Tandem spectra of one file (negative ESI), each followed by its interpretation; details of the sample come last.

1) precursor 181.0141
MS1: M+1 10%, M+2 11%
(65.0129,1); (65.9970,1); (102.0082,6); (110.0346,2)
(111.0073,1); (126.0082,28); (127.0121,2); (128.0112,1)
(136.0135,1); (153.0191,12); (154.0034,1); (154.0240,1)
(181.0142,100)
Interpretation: Probably not a sample metabolite as such: magnesium adduct ion, MgC10H5O2-. RT = 1.2 min Collision energy 35.

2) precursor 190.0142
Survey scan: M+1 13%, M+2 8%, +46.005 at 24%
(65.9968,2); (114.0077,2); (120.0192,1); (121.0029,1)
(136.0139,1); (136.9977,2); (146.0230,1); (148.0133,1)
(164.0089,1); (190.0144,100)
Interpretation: Probably not a sample metabolite as such: magnesium adduct ion, MgC5H9NO3Cl-. RT = 7.7 min Collision energy 35.

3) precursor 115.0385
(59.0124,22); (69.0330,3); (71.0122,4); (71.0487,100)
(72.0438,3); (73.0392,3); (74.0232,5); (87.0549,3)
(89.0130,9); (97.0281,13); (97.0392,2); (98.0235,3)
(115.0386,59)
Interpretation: Ion C5H7O3-, likely [M-H]- of C5H8O3; structure open. The spectrum may be mixed. RT = 26.1 min Collision energy 35.
Chance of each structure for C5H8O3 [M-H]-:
  5-oxopentanoate, O=CCCCC(=O)O 18%
  Levulinic acid, CC(=O)CCC(=O)O 7%
  4-hydroxypent-2-enoic acid, CC(O)C=CC(=O)O 6%
  2-Methylacetoacetic acid, CC(=O)C(C)C(=O)O 4%
  5-hydroxypent-4-enoic acid, O=C(O)CCC=CO (in silico) 3%
  something else 62%
Peaks:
  59.0124 = C2H3O2- (C3H4O lost)
  71.0487 = C4H7O- (CO2 lost)

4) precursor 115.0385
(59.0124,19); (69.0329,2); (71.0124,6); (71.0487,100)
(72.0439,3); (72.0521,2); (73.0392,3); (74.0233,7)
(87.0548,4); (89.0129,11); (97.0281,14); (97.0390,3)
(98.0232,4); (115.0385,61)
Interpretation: Ion C5H7O3-, likely [M-H]- of C5H8O3; structure open. The spectrum may be mixed. RT = 1.6 min Collision energy 35.
Chance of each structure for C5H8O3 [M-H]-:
  5-oxopentanoate, O=CCCCC(=O)O 18%
  Levulinic acid, CC(=O)CCC(=O)O 7%
  4-hydroxypent-2-enoic acid, CC(O)C=CC(=O)O 6%
  2-Methylacetoacetic acid, CC(=O)C(C)C(=O)O 4%
  5-hydroxypent-4-enoic acid, O=C(O)CCC=CO (in silico) 3%
  something else 62%
Peaks:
  59.0124 = C2H3O2- (C3H4O lost)
  71.0124 = C3H3O2- (C2H4O lost)
  71.0487 = C4H7O- (CO2 lost)

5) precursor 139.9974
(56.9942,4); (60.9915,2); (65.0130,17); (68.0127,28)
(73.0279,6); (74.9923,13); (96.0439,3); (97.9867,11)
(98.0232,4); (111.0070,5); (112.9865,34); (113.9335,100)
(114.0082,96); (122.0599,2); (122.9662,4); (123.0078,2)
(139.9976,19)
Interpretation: Probably not a sample metabolite as such: magnesium adduct ion, MgC5H3NONa-. RT = 14.6 min Collision energy 35.

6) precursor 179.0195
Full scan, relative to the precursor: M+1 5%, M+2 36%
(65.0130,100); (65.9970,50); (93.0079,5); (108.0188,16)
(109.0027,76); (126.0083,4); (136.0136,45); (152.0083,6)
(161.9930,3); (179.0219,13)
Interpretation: Ion formula probably C5H7O7-. This ion alone may not settle the call. Some main peaks are unassigned, so the spectrum may be mixed. RT = 5.6 min Collision energy 35.

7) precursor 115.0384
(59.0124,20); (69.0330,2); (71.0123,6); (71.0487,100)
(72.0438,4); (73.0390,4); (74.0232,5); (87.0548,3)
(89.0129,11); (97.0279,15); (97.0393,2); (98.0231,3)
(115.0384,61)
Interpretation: Ion C5H7O3-, likely [M-H]- of C5H8O3; structure open. The spectrum may be mixed. RT = 0.4 min Collision energy 35.

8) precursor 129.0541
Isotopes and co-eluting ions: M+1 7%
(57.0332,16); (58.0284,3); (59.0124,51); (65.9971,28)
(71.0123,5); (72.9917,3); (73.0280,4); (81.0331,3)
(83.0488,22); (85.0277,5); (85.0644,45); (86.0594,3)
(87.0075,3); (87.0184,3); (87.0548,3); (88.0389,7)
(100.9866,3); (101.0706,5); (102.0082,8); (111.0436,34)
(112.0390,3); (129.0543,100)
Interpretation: Ion formula C6H9O3-; adduct and structure open. RT = 25.6 min Collision energy 35.

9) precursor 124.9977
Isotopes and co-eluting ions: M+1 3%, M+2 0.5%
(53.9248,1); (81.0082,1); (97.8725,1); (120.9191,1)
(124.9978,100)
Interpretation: Reads as inorganic or metal-containing ion. RT = 27.6 min Collision energy 35.

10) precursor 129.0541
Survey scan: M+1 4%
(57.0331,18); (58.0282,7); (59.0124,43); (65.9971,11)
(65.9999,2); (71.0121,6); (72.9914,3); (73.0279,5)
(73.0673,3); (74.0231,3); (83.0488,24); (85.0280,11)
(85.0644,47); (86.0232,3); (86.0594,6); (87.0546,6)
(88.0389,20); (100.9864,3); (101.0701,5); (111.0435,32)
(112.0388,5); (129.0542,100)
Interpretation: Ion formula C6H9O3-; adduct and structure open. RT = 7.4 min Collision energy 35.

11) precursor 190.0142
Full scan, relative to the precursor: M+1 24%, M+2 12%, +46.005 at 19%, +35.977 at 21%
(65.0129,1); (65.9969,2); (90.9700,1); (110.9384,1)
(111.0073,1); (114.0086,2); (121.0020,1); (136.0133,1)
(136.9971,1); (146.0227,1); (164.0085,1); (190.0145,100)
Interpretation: Probably not a sample metabolite as such: magnesium adduct ion, MgC5H9NO3Cl-. RT = 14.9 min Collision energy 35.

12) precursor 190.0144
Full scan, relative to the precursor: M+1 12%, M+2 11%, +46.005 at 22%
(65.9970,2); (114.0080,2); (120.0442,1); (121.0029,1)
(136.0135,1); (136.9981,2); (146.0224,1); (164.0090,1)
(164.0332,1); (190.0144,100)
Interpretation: Probably not a sample metabolite as such: magnesium adduct ion, MgC5H9NO3Cl-. RT = 8.6 min Collision energy 35.

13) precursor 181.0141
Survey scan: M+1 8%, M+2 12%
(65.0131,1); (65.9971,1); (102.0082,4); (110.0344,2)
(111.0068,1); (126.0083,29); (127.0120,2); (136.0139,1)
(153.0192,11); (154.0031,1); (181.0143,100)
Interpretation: Probably not a sample metabolite as such: magnesium adduct ion, MgC10H5O2-. RT = 28.0 min Collision energy 35.

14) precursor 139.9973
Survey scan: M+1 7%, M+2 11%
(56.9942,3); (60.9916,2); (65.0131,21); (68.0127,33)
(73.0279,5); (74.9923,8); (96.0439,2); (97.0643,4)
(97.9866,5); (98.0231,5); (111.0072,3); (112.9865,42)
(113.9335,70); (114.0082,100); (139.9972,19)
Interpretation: Probably not a sample metabolite as such: magnesium adduct ion, MgC5H3NONa-. RT = 8.5 min Collision energy 35.

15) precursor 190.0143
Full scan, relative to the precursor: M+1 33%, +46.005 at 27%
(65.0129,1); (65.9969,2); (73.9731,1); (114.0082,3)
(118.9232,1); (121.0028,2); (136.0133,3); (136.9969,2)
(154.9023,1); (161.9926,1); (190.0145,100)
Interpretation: Probably not a sample metabolite as such: magnesium adduct ion, MgC5H9NO3Cl-. RT = 15.8 min Collision energy 35.

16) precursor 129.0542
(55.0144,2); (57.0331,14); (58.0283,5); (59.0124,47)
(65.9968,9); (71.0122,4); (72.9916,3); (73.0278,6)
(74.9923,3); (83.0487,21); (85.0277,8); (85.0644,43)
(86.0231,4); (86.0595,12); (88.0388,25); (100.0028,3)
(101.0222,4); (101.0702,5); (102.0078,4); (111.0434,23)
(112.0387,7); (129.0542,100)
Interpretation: Ion formula C6H9O3-; adduct and structure open. The spectrum may be mixed. RT = 11.6 min Collision energy 35.

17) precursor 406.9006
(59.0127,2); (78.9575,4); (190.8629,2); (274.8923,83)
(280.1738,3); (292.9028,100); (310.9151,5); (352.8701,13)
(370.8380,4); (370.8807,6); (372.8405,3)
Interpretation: Reads as inorganic or metal-containing ion. RT = 20.5 min Collision energy 35.

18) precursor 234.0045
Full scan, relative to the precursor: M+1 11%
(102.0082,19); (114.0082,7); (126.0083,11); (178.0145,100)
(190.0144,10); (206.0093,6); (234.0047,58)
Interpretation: Ion formula probably C10H4NO6-. RT = 24.0 min Collision energy 35.

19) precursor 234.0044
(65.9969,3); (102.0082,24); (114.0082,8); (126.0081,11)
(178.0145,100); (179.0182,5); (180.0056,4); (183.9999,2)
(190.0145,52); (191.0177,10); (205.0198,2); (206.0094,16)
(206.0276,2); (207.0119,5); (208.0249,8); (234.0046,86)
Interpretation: Ion formula probably C10H4NO6-. RT = 26.5 min Collision energy 35.

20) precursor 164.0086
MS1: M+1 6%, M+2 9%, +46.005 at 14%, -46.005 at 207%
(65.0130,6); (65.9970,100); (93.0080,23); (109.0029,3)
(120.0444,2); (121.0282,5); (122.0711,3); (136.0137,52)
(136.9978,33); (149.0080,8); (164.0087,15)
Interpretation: Probably not a sample metabolite as such: magnesium adduct ion, MgC5H4N2O3-. RT = 17.0 min Collision energy 35.

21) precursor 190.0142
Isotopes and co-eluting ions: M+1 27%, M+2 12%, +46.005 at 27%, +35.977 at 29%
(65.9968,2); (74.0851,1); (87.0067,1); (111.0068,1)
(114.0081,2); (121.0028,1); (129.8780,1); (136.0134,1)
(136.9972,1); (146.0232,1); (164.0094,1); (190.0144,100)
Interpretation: Probably not a sample metabolite as such: magnesium adduct ion, MgC5H9NO3Cl-. RT = 9.7 min Collision energy 35.

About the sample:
Sample metadata: blank injection
MassIVE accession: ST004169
